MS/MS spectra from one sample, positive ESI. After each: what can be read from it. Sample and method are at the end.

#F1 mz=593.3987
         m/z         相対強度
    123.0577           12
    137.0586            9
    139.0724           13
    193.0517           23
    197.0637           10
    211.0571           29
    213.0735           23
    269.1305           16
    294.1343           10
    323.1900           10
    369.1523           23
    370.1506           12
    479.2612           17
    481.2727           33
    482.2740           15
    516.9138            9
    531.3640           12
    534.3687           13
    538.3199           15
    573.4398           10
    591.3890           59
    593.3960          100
Best ion formula, uncertain: C32H58NaO8+. This scan alone may not settle the call. tR 8.7 min.

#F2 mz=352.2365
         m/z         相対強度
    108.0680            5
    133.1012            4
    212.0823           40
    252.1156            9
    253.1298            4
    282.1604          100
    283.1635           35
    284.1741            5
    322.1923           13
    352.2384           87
[M+H]+ of C22H29N3O; a weak lead is CCC(C)(C)c1cc(-n2nc3ccccc3n2)c(O)c(C(C)(C)CC)c1 or something close to it. Estimated probability 0.68. tR 8.8 min.
Assigned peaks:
133.1012 C10H13+
212.0823 C12H10N3O+
282.1604 C17H20N3O+
284.1741 C17H22N3O+
322.1923 C20H24N3O+
352.2384 C22H30N3O+ precursor
Chance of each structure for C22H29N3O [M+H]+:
CCC(C)(C)c1cc(-n2nc3ccccc3n2)c(O)c(C(C)(C)CC)c1 32%
something else 68%

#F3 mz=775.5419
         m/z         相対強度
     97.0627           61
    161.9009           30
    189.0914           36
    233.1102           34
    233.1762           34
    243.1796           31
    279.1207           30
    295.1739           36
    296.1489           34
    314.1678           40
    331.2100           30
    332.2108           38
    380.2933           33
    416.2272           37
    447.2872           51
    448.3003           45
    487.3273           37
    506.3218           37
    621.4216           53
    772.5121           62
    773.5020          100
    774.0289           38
Best ion formula, uncertain: C42H80O10P+. This scan alone may not settle the call. tR 8.8 min.

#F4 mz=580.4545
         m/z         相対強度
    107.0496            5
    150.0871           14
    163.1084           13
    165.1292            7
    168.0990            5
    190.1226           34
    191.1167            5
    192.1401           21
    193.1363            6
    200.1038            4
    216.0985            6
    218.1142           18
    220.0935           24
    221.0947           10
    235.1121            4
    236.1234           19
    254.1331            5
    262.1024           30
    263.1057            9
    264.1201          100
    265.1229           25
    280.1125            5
Best ion formula, uncertain: C34H62NO6+. This ion alone may not settle the call. tR 8.9 min.

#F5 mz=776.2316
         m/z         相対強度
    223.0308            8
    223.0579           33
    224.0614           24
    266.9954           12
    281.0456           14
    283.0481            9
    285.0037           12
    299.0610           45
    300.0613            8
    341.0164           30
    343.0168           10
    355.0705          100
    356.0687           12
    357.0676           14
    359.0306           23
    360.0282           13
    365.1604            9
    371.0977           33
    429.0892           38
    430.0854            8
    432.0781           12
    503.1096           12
Likely siloxane background ion. This scan alone may not settle the call. Estimated probability 0.93. tR 9.1 min.

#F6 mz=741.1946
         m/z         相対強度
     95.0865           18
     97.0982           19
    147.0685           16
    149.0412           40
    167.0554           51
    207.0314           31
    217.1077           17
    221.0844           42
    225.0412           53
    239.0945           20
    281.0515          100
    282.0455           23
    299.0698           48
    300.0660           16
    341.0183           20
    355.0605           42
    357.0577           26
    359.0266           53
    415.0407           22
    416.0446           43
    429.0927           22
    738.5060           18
Likely siloxane background ion. This scan alone may not settle the call. Estimated probability 0.93. tR 9.1 min.

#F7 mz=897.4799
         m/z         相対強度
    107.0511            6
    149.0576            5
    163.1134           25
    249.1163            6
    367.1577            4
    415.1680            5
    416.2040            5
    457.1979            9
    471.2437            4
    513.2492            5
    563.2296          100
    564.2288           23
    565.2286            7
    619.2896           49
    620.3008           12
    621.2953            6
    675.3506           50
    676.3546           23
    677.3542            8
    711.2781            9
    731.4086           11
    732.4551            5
Best ion formula, uncertain: C53H69O12+. Estimated probability 0.57. tR 9.2 min.
Assigned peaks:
367.1577 C15H27O10+
415.1680 C30H23O2+
471.2437 C20H39O12+
513.2492 C29H37O8+
563.2296 C32H35O9+
565.2286 C28H37O12+
619.2896 C36H43O9+
675.3506 C40H51O9+
711.2781 C41H43O11+
Chance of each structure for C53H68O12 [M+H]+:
CC(C)(C)c1cc(CCC(=O)OCC(COC(=O)CCc2ccc(O)cc2)(COC(=O)CCc2ccc(O)cc2)COC(=O)CCc2cc(C(C)(C)C)c(O)c(C(C)(C)C)c2)ccc1O (in silico) 14%
something else 86%

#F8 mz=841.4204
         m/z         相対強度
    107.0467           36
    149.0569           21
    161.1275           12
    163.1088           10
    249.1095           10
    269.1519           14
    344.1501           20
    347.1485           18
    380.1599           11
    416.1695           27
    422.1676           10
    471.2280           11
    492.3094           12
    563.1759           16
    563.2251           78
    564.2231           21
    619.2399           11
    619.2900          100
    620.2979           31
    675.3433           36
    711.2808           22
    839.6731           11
[M+H]+ of C49H60O12; best candidate, uncertain: CC(C)(C)c1cc(CCC(=O)OCC(COC(=O)CCc2ccc(O)cc2)(COC(=O)CCc2ccc(O)cc2)COC(=O)CCc2ccc(O)cc2)cc(C(C)(C)C)c1O. This scan alone may not settle the call. Estimated probability 0.54. tR 9.2 min.
Assigned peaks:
249.1095 C14H17O4+
269.1519 C18H21O2+
347.1485 C19H23O6+
471.2280 C34H31O2+
563.2251 C32H35O9+
619.2900 C36H43O9+
675.3433 C47H47O4+
711.2808 C41H43O11+
Chance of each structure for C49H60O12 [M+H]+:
CC(C)(C)c1cc(CCC(=O)OCC(COC(=O)CCc2ccc(O)cc2)(COC(=O)CCc2ccc(O)cc2)COC(=O)CCc2ccc(O)cc2)cc(C(C)(C)C)c1O 54%
something else 46%

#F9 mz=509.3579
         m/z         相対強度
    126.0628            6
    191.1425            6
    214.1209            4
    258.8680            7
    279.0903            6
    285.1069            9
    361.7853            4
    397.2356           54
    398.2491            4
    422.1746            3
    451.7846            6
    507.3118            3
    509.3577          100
Formula candidates: C26H54O7P+ 0.28; C28H49N2O6+ 0.10. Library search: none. tR 9.2 min.

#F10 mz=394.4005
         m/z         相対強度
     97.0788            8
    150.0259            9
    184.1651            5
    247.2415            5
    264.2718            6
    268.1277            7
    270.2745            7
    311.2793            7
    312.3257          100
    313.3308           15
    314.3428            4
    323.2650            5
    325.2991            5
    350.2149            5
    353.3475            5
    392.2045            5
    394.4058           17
Best ion formula, uncertain: C26H52NO+. This scan alone may not settle the call. Estimated probability 0.73. tR 9.3 min.
Assigned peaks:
312.3257 C20H42NO+
314.3428 C20H44NO+
394.4058 C26H52NO+ precursor
Chance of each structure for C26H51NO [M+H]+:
N-octyloctadec-9-enamide, CCCCCCCCC=CCCCCCCCC(=O)NCCCCCCCC 22%
N-butyldocos-13-enamide, CCCCCCCCC=CCCCCCCCCCCCC(=O)NCCCC 7%
N,N-dibutyloctadec-9-enamide, CCCCCCCCC=CCCCCCCCC(=O)N(CCCC)CCCC 5%
something else 66%

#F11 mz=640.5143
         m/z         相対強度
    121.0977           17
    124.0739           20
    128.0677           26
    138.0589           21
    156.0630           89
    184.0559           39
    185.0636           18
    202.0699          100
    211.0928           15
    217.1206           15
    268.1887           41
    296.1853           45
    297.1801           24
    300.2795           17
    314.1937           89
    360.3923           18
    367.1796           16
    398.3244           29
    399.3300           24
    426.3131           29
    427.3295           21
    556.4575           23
Best ion formula, uncertain: C37H70NO7+. Estimated probability 0.87. tR 9.3 min.
Assigned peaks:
185.0636 C5H13O7+
202.0699 C8H12NO5+
217.1206 C14H17O2+
268.1887 C15H26NO3+
296.1853 C16H26NO4+
314.1937 C16H28NO5+
398.3244 C23H44NO4+
556.4575 C32H62NO6+

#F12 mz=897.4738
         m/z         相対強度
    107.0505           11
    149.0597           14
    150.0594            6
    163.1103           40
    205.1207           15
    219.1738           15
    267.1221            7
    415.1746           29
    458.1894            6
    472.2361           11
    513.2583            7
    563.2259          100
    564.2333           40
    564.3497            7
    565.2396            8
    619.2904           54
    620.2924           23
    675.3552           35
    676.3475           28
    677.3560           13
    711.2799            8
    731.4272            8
Best ion formula, uncertain: C53H69O12+. Estimated probability 0.57. tR 9.7 min.
Assigned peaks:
149.0597 C9H9O2+
163.1103 C11H15O+
205.1207 C13H17O2+
219.1738 C15H23O+
267.1221 C14H19O5+
415.1746 C23H27O7+
513.2583 C33H37O5+
563.2259 C32H35O9+
619.2904 C36H43O9+
675.3552 C40H51O9+
677.3560 C36H53O12+
711.2799 C41H43O11+
731.4272 C48H59O6+
Chance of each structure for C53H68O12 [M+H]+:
CC(C)(C)c1cc(CCC(=O)OCC(COC(=O)CCc2ccc(O)cc2)(COC(=O)CCc2ccc(O)cc2)COC(=O)CCc2cc(C(C)(C)C)c(O)c(C(C)(C)C)c2)ccc1O (in silico) 14%
something else 86%

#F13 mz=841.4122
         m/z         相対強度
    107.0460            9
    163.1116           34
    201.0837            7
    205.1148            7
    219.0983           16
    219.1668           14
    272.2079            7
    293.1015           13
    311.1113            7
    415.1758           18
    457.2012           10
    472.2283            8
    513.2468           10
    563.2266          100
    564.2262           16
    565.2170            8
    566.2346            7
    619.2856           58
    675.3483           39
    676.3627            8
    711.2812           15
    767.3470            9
[M+H]+ of C49H60O12; best candidate, uncertain: CC(C)(C)c1cc(CCC(=O)OCC(COC(=O)CCc2ccc(O)cc2)(COC(=O)CCc2ccc(O)cc2)COC(=O)CCc2ccc(O)cc2)cc(C(C)(C)C)c1O. Class: Carboxylic acids and derivatives. This scan alone may not settle the call. Estimated probability 0.59. tR 9.7 min.
Assigned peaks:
163.1116 C11H15O+
293.1015 C15H17O6+
311.1113 C15H19O7+
415.1758 C23H27O7+
457.2012 C29H29O5+
513.2468 C29H37O8+
563.2266 C32H35O9+
565.2170 C35H33O7+
619.2856 C36H43O9+
711.2812 C41H43O11+
767.3470 C45H51O11+
Chance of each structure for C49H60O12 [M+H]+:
CC(C)(C)c1cc(CCC(=O)OCC(COC(=O)CCc2ccc(O)cc2)(COC(=O)CCc2ccc(O)cc2)COC(=O)CCc2ccc(O)cc2)cc(C(C)(C)C)c1O 59%
something else 41%

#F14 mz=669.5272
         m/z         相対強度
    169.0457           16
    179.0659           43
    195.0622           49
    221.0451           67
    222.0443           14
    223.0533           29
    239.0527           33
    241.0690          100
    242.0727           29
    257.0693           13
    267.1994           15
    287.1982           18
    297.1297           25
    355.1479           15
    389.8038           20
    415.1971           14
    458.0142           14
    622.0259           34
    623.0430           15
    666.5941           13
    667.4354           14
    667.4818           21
Best ion formula, uncertain: C39H73O8+. This scan alone may not settle the call. tR 10.0 min.

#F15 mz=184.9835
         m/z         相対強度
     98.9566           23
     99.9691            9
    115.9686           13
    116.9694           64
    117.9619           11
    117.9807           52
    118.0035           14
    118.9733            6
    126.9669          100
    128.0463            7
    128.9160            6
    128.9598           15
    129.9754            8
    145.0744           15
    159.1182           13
Likely inorganic or metal-containing ion. Estimated probability 0.80. tR 10.5 min.

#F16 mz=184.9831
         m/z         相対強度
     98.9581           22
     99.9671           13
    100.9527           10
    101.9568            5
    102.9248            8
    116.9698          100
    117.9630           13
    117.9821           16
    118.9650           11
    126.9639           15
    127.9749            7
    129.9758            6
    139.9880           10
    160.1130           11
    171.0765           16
Likely inorganic or metal-containing ion. Estimated probability 0.80. tR 11.4 min.

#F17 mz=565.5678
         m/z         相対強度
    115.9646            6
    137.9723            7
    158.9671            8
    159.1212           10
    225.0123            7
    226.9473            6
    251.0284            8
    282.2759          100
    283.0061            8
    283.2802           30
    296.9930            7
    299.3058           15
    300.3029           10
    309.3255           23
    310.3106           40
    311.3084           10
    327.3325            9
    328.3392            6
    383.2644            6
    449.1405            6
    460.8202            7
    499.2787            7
Ion formula C36H73N2O2+; adduct and structure open. This scan alone may not settle the call. Much of the strong signal is not assigned to this ion. tR 11.5 min.

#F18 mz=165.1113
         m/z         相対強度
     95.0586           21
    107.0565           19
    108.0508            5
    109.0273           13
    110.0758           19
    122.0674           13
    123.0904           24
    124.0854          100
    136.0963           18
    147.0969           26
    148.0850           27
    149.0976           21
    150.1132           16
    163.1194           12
Losses from the precursor: NH3 to 148.0850. By mass alone: 136.0963 C5H14NO3+. No formula scored well. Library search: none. tR 12.3 min.

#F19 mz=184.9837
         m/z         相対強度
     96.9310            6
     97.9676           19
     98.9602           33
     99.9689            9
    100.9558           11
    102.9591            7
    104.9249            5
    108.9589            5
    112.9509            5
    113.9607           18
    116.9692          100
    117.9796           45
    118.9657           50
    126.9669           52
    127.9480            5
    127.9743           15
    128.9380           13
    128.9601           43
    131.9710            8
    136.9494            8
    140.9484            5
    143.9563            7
Likely inorganic or metal-containing ion. Estimated probability 0.80. tR 12.4 min.

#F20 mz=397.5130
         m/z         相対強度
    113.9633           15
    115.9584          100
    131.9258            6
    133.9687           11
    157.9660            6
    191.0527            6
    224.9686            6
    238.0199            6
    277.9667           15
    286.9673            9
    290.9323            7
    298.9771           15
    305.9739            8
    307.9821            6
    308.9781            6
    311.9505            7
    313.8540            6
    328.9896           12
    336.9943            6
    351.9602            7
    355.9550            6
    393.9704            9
Likely inorganic or metal-containing ion. This scan alone may not settle the call. Estimated probability 0.78. tR 12.7 min.

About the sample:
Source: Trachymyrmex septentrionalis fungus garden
Instrument: maXis
Run details: extract: DCM:MeOH 2:1; method: C18 UHPLC, maXis Q-TOF ESI; material: fungus garden
Data set: 20180213 NSF FGA metadata MassIVE
